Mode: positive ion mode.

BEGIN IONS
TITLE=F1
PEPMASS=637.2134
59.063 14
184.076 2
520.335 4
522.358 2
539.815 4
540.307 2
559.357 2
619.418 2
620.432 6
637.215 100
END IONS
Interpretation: No confident match or formula. Elutes at 1.4 min.

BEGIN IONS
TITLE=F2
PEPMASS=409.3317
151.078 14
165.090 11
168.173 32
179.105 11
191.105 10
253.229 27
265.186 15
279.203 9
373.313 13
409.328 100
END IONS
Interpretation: Mass differences fit 2 H2O to 373.313. Elutes at 2.1 min.

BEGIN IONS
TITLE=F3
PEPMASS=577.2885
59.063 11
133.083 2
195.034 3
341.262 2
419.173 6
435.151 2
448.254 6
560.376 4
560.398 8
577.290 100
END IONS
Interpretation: Ion formula probably C29H47NaO8P+. This ion alone may not settle the call. Elutes at 1.2 min.

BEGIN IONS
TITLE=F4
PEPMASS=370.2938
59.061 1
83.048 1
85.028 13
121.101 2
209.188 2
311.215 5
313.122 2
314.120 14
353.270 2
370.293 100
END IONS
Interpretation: Ion formula probably C21H40NO4+. Elutes at 0.9 min.

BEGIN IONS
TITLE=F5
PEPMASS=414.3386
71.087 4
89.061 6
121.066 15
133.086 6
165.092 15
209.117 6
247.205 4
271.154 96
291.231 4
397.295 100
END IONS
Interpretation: Small ions: 121.066 C8H9O+, 89.061 C4H9O2+. Elutes at 1.6 min.

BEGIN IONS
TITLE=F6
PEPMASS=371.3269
59.063 13
195.038 7
211.202 2
268.263 100 C17H34NO+ (loss of C4H9NO2)
279.230 4
353.032 4
353.264 3
371.323 35
END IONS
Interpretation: Ion formula probably C21H43N2O3+. This scan alone may not settle the call. Elutes at 1.1 min.

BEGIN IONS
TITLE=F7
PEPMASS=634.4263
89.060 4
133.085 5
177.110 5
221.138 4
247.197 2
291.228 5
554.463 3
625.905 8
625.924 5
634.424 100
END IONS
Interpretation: Mass differences fit HPO3 to 554.463. Small ions: 89.060 C4H9O2+. Elutes at 1.2 min.

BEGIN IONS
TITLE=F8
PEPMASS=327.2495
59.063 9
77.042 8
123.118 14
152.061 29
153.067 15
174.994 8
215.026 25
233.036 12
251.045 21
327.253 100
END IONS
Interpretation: Small ions: 123.118 C9H15+. Elutes at 1.1 min.

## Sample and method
Species: Homo sapiens
Method: positive mode QTOF
Material: fasted plasma
Clinical group: healthy control
Title: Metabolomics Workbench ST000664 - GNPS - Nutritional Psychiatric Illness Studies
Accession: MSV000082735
